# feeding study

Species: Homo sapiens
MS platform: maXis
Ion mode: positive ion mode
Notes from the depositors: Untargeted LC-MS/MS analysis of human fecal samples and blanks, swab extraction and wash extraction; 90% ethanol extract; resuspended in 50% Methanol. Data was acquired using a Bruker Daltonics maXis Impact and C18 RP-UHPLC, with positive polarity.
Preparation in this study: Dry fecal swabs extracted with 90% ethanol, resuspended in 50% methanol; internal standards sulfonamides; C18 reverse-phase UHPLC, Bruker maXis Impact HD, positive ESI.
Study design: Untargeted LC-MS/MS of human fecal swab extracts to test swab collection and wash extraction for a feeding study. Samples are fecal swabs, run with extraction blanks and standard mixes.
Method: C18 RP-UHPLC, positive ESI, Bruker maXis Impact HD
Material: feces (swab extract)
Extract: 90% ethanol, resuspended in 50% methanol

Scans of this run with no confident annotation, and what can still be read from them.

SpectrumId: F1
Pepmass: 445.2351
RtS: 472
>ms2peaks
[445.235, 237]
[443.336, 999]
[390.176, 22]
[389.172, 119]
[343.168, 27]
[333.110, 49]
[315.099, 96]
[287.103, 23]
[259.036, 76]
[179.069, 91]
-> Tentative composition C20H39NaO7P+. Much of the strong signal is not assigned to this ion.

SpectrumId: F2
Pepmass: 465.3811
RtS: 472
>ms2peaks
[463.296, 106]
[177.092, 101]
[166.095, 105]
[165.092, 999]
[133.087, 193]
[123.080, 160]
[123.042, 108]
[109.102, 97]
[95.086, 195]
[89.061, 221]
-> Tentative composition C25H53O7+. This scan alone may not settle the call.
Candidates for C25H52O7 [M+H]+, with the chance of each: CCCCCCCCCCCCCOCCOCCOCCOCCOCCOCCO 0.31; CC(C)CCCCCCCCCCOCCOCCOCCOCCOCCOCCO 0.03; none of these 0.66
Assigned peaks: 95.086 C7H11+; 109.102 C8H13+; 165.092 C10H13O2+; 177.092 C11H13O2+

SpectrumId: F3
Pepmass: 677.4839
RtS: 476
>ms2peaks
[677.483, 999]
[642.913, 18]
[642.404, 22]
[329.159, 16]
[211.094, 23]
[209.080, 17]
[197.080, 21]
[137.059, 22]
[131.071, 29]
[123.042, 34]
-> Formula: undetermined. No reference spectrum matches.

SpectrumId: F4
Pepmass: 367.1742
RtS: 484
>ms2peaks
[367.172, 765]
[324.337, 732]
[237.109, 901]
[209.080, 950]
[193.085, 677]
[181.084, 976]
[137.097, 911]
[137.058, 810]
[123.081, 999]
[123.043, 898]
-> Small ions: 137.097 C9H13O+. Formula: undetermined. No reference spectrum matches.

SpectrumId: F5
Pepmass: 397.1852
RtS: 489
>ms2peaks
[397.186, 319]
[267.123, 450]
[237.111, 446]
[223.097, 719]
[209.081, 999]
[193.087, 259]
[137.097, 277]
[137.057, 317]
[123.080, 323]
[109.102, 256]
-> Tentative composition C18H30NaO8+. The call may need more than this one scan.
Assigned peaks: 109.102 C8H13+; 137.057 C6H10NaO2+; 137.097 C9H13O+; 193.087 C11H13O3+; 209.081 C11H13O4+; 223.097 C12H15O4+; 267.123 C14H19O5+; 397.186 C18H30NaO8+ (precursor)

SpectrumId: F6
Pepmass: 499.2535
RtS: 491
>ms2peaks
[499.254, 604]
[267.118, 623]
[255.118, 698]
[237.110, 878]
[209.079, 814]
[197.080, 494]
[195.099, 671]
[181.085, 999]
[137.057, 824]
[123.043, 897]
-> Formula: undetermined. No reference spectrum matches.

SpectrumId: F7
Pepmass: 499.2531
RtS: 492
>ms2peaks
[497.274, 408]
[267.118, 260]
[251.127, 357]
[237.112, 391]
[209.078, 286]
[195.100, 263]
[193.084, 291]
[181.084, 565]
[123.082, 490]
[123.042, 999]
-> Formula: undetermined. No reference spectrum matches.

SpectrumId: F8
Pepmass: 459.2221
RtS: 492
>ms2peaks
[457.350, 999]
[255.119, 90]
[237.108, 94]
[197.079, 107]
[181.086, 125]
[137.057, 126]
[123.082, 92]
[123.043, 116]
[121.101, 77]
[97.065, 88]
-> Tentative composition C20H36NaO10+. This ion alone may not settle the call. Much of the strong signal is not assigned to this ion.

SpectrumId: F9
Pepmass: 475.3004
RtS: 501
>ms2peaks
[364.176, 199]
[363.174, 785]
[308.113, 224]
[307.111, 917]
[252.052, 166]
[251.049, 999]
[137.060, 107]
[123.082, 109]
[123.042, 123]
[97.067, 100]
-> Ion C28H44O4P+, likely [M+H]+ of C28H43O4P; structure open.

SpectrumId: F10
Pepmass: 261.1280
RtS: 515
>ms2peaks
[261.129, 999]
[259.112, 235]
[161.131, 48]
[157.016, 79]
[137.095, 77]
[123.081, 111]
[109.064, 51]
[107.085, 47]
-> The ion is C19H17O+. This scan alone may not settle the call.

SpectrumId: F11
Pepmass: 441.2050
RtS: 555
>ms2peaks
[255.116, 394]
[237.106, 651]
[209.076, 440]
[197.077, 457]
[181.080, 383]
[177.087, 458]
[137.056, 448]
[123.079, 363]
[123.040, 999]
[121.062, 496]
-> Probably not a sample metabolite as such: magnesium adduct ion, MgC17H34N2O8Na+.

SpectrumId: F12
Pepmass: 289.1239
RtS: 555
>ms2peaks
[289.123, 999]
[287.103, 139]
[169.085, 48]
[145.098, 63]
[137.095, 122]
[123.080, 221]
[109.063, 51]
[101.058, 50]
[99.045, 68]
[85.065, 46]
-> Small ions: 99.045 C5H7O2+. Formula: undetermined. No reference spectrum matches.

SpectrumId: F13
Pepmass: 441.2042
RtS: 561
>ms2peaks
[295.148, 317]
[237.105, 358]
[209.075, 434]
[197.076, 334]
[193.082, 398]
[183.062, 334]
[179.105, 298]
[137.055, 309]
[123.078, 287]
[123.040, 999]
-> Losses from the precursor: C6H10O4 to 295.148. Formula: undetermined. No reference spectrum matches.

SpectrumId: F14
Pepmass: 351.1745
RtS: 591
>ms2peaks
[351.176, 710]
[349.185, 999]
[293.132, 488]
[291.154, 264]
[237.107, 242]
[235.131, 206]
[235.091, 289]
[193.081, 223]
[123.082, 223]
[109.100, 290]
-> Losses from the precursor: C2H4O2 to 291.154. Formula: undetermined. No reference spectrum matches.

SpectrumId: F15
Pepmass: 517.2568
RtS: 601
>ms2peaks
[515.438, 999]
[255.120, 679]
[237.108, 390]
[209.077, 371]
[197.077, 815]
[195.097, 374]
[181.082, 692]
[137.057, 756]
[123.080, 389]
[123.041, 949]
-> Formula: undetermined. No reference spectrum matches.
